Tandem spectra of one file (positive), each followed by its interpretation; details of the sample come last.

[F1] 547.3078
strong (>30%): 241.1404 [C11H22NaO4+] 329.1567 [C14H26NaO7+] 373.1829 [C16H30NaO8+] 547.3080 [precursor]
medium (5-30%): 197.1149 [C9H18NaO3+] 255.1577 [C14H23O4+] 259.1499 299.1817 [C14H28NaO5+] 315.1415 [C13H24NaO7+] 387.1984 [C17H32NaO8+] 431.2206
weak (<5%): 122.1070 222.2234 271.1141 [C11H20NaO6+] 295.1555 301.8186 463.3176 542.7189
Interpretation: Likely formula C25H48O11 ([M+Na]+, ion C25H48NaO11+). Retention 14.9 min.

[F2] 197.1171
strong (>30%): 135.1168 [C10H15+] 179.1063 [C11H15O2+] 197.1156 [precursor]
medium (5-30%): 107.0852 [C8H11+] 133.1010 [C10H13+] 137.0951 [C9H13O+] 138.0655 151.1104 161.0962 [C11H13O+] 187.0528
weak (<5%): 50.9707 55.9486 59.9040 93.0688 [C7H9+] 99.0194 102.9121 103.0984 174.9355
Interpretation: Likely Loliolide, CC1(C)CC(O)CC2(C)OC(=O)C=C12 (C11H16O3, [M+H]+). Retention 14.7 min.
Possible structures for C11H16O3 [M+H]+ (probability): Loliolide, CC1(C)CC(O)CC2(C)OC(=O)C=C12: 82% | other: 18%

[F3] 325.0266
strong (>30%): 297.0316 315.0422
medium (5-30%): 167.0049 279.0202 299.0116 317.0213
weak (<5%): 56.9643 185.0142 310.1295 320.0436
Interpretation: Probably not a sample metabolite as such: calcium adduct ion, CaC9H17O8S+. Retention 12.9 min.

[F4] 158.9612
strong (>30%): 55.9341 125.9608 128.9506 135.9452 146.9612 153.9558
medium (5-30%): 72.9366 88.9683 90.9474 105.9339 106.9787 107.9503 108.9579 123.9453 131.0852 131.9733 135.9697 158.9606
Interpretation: Likely inorganic or metal-containing ion. Retention 13.9 min.

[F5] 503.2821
strong (>30%): 329.1564 [C14H26NaO7+] 387.1992 [C17H32NaO8+] 503.2809 [precursor]
medium (5-30%): 197.1143 [C9H18NaO3+] 255.1561 [C12H24NaO4+] 271.1144 [C11H20NaO6+]
weak (<5%): 85.8868 100.0169 123.0993 127.0014 185.2347 202.2431 209.8535 239.7629 248.1594 388.8170 433.6650
Interpretation: Ion formula probably C23H44NaO10+. Retention 15.0 min.

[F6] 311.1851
strong (>30%): 209.1171 [C12H17O3+] 237.1120 [C13H17O4+]
medium (5-30%): 153.0544 [C8H9O3+]
weak (<5%): 181.0494 255.1228
Interpretation: Likely formula C17H26O5 ([M+H]+, ion C17H27O5+). Retention 15.0 min.

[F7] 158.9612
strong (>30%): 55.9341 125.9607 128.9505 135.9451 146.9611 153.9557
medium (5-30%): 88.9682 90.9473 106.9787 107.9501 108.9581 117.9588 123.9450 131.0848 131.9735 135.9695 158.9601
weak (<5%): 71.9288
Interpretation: Likely inorganic or metal-containing ion. Retention 13.9 min.

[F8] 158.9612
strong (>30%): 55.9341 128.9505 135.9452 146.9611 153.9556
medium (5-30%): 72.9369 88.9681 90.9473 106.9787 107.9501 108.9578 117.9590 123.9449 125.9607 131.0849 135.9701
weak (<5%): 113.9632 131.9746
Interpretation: Likely inorganic or metal-containing ion. Retention 14.9 min.

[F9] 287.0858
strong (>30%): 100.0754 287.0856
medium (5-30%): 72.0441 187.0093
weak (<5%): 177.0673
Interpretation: Low-mass fragments fit 100.0754 C5H10NO+, 72.0441 C3H6NO+. No formula scored well. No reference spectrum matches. Retention 13.8 min.

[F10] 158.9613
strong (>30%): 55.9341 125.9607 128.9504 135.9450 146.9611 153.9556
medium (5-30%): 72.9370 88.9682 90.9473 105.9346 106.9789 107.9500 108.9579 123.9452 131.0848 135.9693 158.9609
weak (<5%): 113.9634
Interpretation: Likely inorganic or metal-containing ion. Retention 14.2 min.

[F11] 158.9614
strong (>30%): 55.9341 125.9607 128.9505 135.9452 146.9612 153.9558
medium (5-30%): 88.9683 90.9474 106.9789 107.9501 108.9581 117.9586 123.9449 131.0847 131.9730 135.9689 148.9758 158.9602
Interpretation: Likely inorganic or metal-containing ion. Retention 14.4 min.

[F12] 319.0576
strong (>30%): 100.0753 [C5H10NO+] 187.0092 319.0574 [precursor]
medium (5-30%): 72.0440 [C3H6NO+] 154.0294 155.0373 188.0173 [C5H11NNaOS2+] 255.1133 [C10H20N2NaO2S+]
weak (<5%): 116.0526 205.0196
Interpretation: Likely formula C10H20N2O2S3 ([M+Na]+, ion C10H20N2NaO2S3+). Retention 15.1 min.
Possible structures for C10H20N2O2S3 [M+Na]+ (probability): CCN(CC)C(=O)SSSC(=O)N(CC)CC (in silico): 20% | other: 80%

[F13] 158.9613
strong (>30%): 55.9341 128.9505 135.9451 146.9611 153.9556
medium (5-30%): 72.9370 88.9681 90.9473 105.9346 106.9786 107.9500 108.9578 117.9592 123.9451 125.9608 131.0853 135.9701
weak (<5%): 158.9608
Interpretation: Likely inorganic or metal-containing ion. Retention 15.2 min.

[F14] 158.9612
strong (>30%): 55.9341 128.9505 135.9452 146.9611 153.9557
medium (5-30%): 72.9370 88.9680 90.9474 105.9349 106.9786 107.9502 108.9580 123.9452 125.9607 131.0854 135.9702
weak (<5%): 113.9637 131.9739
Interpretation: Likely inorganic or metal-containing ion. Retention 13.7 min.

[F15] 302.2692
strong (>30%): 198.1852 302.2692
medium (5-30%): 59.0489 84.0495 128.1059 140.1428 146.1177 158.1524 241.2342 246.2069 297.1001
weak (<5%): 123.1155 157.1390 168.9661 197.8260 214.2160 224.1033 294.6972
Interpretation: Losses from the precursor: C4H8 to 246.2069. Ranked ion formulas (unconfirmed): C17H36NO3+ (42% of fragment height). The first would be C17H35NO3 as [M+H]+. If C17H36NO3+: fragments: 246.2069 C13H28NO3+, 198.1852 C12H24NO+, 146.1177 C7H16NO2+, 140.1428 C9H18N+, 128.1059 C7H14NO+, 59.0489 C3H7O+. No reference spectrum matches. Retention 13.0 min.

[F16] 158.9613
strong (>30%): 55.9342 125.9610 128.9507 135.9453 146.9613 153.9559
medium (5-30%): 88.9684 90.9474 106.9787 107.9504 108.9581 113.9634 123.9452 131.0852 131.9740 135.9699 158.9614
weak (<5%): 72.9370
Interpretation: Likely inorganic or metal-containing ion. Retention 13.6 min.

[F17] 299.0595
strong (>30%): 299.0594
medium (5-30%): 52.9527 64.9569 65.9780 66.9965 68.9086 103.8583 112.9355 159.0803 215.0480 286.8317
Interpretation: Likely inorganic or metal-containing ion. Retention 13.1 min.

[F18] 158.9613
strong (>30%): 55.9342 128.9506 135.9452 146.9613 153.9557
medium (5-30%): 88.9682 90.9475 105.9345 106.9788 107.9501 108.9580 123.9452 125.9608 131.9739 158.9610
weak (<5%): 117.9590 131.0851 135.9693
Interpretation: Likely inorganic or metal-containing ion. Retention 12.8 min.

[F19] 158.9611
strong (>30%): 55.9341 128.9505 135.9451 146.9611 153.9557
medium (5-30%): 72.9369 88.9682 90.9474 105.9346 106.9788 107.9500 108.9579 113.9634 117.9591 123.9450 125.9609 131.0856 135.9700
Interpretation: Likely inorganic or metal-containing ion. Retention 14.9 min.

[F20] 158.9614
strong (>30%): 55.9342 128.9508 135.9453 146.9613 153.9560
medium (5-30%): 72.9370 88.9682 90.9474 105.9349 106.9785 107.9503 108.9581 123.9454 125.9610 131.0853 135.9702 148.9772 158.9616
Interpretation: Likely inorganic or metal-containing ion. Retention 13.4 min.

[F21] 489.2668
strong (>30%): 241.1408 [C11H22NaO4+] 373.1825 [C16H30NaO8+] 489.2656 [precursor]
medium (5-30%): 271.1149 [C11H20NaO6+] 315.1411 [C13H24NaO7+] 329.1569 [C14H26NaO7+]
weak (<5%): 101.0333 183.0989 [C8H16NaO3+] 191.8971 197.1148 [C9H18NaO3+] 201.1086 [C8H18NaO4+] 202.0654 259.1506 [C11H24NaO5+] 387.2007 465.7339
Interpretation: Likely formula C22H42O10 ([M+Na]+, ion C22H42NaO10+). Retention 13.6 min.

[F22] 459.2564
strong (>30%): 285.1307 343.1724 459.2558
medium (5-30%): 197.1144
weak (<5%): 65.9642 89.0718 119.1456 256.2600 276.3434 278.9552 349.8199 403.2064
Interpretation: Ranked ion formulas (unconfirmed): C21H40NaO9+ (59% of fragment height). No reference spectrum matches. Retention 14.5 min.

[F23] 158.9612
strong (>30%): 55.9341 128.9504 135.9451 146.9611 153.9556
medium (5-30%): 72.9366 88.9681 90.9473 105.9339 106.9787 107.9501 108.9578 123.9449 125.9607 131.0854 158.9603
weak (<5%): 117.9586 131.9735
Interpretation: Likely inorganic or metal-containing ion. Retention 14.8 min.

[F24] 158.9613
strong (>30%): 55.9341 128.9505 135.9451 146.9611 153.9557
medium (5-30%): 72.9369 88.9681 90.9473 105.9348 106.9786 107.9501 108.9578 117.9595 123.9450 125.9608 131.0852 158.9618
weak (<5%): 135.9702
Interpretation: Likely inorganic or metal-containing ion. Retention 15.2 min.

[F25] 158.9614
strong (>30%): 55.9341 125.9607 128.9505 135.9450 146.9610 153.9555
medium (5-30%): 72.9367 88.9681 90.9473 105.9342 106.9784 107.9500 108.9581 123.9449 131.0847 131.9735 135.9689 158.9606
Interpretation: Likely inorganic or metal-containing ion. Retention 14.4 min.

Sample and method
Source given for the study: environmental samples
Acquired on: Q Exactive
Preparation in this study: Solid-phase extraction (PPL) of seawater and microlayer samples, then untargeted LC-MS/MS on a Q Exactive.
Material: filter
Setting: seaspray mesocosm
Extract: solid-phase extraction (PPL)
Study: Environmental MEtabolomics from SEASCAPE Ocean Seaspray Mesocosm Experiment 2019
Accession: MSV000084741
